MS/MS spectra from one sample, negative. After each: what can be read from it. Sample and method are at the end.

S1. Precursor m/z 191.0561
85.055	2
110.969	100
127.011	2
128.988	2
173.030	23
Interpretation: Ion formula probably C7H11O6-. This scan alone may not settle the call. Some main peaks are unassigned, so the spectrum may be mixed. The spectrum may be mixed. Retention time: 970 s. Energy setting: 35.

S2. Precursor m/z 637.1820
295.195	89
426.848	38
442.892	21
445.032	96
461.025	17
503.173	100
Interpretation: Tentative formulas, best first: C35H29N2O10- (76% of fragment height). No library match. Retention time: 990 s. Energy setting: 35.

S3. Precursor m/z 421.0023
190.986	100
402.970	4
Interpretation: Likely inorganic or metal-containing ion. Retention time: 960 s. Energy setting: 35.

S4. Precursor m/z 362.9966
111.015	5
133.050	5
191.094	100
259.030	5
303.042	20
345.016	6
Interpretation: Likely inorganic or metal-containing ion. This scan alone may not settle the call. Retention time: 1010 s. Energy setting: 35.

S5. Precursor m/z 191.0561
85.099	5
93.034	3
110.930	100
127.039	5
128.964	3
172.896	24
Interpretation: Ion formula probably C7H11O6-. This scan alone may not settle the call. Some main peaks are unassigned, so the spectrum may be mixed. The spectrum may be mixed. Retention time: 1007 s. Energy setting: 35.

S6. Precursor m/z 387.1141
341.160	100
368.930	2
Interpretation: Ion formula probably C13H23O13-. This scan alone may not settle the call. Some main peaks are unassigned, so the spectrum may be mixed. Retention time: 1015 s. Energy setting: 35.

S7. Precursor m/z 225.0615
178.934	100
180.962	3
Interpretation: Ion formula probably C7H13O8-. This ion alone may not settle the call. Some main peaks are unassigned, so the spectrum may be mixed. Retention time: 1024 s. Energy setting: 35.

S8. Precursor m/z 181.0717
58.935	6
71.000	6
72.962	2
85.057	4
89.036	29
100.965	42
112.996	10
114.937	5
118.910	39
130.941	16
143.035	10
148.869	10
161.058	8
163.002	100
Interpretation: Ion formula probably C6H13O6-. Some main peaks are unassigned, so the spectrum may be mixed. Retention time: 1016 s. Energy setting: 35.

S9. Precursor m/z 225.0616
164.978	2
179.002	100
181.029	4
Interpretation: The ion is C7H13O8-. This scan alone may not settle the call. Some main peaks are unassigned, so the spectrum may be mixed. Retention time: 1021 s. Energy setting: 35.

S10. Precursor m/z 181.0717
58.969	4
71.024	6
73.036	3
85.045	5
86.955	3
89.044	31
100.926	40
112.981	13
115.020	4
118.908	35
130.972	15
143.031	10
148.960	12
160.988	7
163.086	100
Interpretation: Ion formula probably C6H13O6-. This scan alone may not settle the call. Some main peaks are unassigned, so the spectrum may be mixed. Retention time: 1018 s. Energy setting: 35.

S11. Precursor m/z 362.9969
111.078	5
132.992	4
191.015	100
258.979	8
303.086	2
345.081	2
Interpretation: Likely inorganic or metal-containing ion. This scan alone may not settle the call. Retention time: 971 s. Energy setting: 35.

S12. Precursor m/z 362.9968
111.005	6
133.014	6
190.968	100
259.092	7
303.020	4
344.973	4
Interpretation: Likely inorganic or metal-containing ion. This scan alone may not settle the call. Retention time: 973 s. Energy setting: 35.

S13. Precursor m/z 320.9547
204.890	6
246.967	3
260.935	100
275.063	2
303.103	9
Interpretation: Likely inorganic or metal-containing ion. Retention time: 1011 s. Energy setting: 35.

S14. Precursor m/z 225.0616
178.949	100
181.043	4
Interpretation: Ion formula probably C7H13O8-. This scan alone may not settle the call. Some main peaks are unassigned, so the spectrum may be mixed. Retention time: 987 s. Energy setting: 35.

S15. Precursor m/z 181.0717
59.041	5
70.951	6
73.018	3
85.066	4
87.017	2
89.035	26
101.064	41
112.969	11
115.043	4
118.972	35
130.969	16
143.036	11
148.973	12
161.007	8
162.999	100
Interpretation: Ion formula probably C6H13O6-. Some main peaks are unassigned, so the spectrum may be mixed. The spectrum may be mixed. Retention time: 976 s. Energy setting: 35.

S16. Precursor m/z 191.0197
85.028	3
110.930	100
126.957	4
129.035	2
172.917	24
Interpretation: Ion formula probably C6H7O7-. This scan alone may not settle the call. Some main peaks are unassigned, so the spectrum may be mixed. The spectrum may be mixed. Retention time: 995 s. Energy setting: 35.

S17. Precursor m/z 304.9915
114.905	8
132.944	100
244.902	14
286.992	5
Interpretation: Likely inorganic or metal-containing ion. Retention time: 991 s. Energy setting: 35.

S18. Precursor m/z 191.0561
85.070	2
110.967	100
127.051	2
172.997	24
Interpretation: Ion formula probably C7H11O6-. Some main peaks are unassigned, so the spectrum may be mixed. The spectrum may be mixed. Retention time: 969 s. Energy setting: 35.

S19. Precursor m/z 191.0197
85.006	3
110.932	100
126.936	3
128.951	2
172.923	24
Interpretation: Likely inorganic or metal-containing ion. The spectrum may be mixed. Retention time: 993 s. Energy setting: 35.

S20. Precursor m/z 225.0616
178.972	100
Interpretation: Ion formula probably C7H13O8-. This scan alone may not settle the call. Some main peaks are unassigned, so the spectrum may be mixed. Retention time: 984 s. Energy setting: 35.

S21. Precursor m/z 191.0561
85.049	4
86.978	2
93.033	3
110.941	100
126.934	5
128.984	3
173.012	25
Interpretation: Ion formula probably C7H11O6-. This scan alone may not settle the call. Some main peaks are unassigned, so the spectrum may be mixed. The spectrum may be mixed. Retention time: 1004 s. Energy setting: 35.

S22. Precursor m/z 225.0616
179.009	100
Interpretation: The ion is C7H13O8-. This scan alone may not settle the call. Some main peaks are unassigned, so the spectrum may be mixed. The spectrum may be mixed. Retention time: 1019 s. Energy setting: 35.

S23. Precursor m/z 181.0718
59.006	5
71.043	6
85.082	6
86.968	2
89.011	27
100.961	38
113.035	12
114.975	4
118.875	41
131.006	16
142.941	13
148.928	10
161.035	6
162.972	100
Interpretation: Ion formula probably C6H13O6-. This scan alone may not settle the call. Some main peaks are unassigned, so the spectrum may be mixed. Retention time: 979 s. Energy setting: 35.

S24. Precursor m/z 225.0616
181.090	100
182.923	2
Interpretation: The ion is C7H13O8-. This scan alone may not settle the call. Some main peaks are unassigned, so the spectrum may be mixed. The spectrum may be mixed. Retention time: 1019 s. Energy setting: 35.

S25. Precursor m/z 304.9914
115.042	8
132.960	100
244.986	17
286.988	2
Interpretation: Likely inorganic or metal-containing ion. Retention time: 1026 s. Energy setting: 35.

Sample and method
Listed for the study as a whole: Petroselinum crispum, blank sample
Acquired on: LTQ-FT (Thermo Fisher Scientific)
Sample metadata: cultivar: Paramount; organism: Petroselinum crispum; tissue: shoot; treatment: greenhouse grown, 34S labeled
Data set: LC-MS analysis of parsley
